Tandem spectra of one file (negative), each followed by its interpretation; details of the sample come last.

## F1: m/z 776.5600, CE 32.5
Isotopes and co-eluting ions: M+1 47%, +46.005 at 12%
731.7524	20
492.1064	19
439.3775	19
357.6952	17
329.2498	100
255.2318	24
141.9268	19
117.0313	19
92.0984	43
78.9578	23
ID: Ion formula probably C45H79NO7P-. tR 214 s.

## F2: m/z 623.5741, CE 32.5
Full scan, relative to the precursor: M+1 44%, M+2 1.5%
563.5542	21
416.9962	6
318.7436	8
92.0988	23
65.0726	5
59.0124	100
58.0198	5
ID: Ion formula probably C38H75N2O4-. A better scan would help confirm this. tR 214 s.

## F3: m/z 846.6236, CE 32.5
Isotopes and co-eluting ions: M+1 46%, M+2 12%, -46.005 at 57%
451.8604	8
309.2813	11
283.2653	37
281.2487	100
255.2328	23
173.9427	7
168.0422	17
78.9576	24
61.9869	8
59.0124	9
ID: Ion formula C46H89NO10P-; adduct and structure open. Class: Glycerophospholipids. A better scan would help confirm this. Confidence 0.98. tR 215 s.
Peaks:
281.2487 = C18H33O2-
255.2328 = C16H31O2-
168.0422 = C4H11NO4P-

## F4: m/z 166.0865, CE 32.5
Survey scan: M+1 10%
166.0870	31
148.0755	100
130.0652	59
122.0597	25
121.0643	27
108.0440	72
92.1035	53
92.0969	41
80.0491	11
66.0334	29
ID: Neutral losses: H2O to 148.0755, 2 H2O to 130.0652, CH3NO to 121.0643. No confident formula. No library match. tR 216 s.

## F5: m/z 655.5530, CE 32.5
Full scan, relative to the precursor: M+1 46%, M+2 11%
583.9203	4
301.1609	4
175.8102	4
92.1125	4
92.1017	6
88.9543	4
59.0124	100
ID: Ion formula probably C39H75O7-. tR 220 s.

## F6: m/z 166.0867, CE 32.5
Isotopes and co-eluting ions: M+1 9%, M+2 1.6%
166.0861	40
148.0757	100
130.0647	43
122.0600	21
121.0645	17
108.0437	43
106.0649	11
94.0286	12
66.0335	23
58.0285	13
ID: Neutral losses: H2O to 148.0757, 2 H2O to 130.0647, CH3NO to 121.0645, C2H4O2 to 106.0649. No confident formula. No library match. tR 224 s.

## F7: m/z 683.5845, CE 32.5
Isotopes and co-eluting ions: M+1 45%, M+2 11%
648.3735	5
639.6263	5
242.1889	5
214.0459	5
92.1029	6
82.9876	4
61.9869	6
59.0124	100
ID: Ion formula probably C41H79O7-. A better scan would help confirm this. tR 225 s.

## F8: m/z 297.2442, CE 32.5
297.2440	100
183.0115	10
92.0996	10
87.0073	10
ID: Ion formula probably C18H33O3-. The spectrum may be mixed. tR 238 s.

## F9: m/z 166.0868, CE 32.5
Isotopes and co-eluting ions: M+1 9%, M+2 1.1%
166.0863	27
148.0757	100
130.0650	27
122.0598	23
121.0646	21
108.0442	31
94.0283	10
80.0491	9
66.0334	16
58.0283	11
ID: Neutral losses: H2O to 148.0757, 2 H2O to 130.0650, CH3NO to 121.0646. No confident formula. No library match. tR 241 s.

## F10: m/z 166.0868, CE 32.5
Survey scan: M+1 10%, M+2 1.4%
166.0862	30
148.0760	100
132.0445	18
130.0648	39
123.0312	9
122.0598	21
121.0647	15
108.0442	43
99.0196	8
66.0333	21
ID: Neutral losses: H2O to 148.0760, 2 H2O to 130.0648, CH3NO to 121.0647. No confident formula. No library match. tR 249 s.

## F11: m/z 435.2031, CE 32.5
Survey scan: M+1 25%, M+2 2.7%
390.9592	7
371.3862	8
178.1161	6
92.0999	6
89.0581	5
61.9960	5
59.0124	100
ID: Ion formula probably C23H31O8-. tR 262 s.

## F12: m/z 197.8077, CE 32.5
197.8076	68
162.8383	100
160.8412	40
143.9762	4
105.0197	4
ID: Reads as inorganic or metal-containing ion. Confidence 0.65. tR 274 s.

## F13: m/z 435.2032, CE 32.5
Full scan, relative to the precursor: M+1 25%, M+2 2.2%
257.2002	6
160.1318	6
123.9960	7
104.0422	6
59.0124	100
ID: Ion formula probably C23H31O8-. tR 279 s.

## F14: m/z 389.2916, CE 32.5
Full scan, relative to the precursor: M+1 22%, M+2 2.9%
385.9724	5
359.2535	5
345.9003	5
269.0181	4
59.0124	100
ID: Ion formula probably C21H41O6-. A better scan would help confirm this. tR 288 s.

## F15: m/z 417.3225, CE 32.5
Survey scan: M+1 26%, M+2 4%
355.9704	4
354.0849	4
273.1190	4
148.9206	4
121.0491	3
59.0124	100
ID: Ion formula probably C23H45O6-. tR 296 s.

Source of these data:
Species: Homo sapiens
MS platform: Thermo Q Exactive Orbitrap
Sample: extract: methanol; material: melanoma cells; method: negative ion mode, C18 reversed phase; strain: A375; chromatography: Reversed phase; Phenomenex Kinetex C18 (30 x 2.1mm,1.7 um)
Project: Ranolazine induced metabolic rewiring improves melanoma responses to targeted therapy and immunotherapy - lipidomics
Repository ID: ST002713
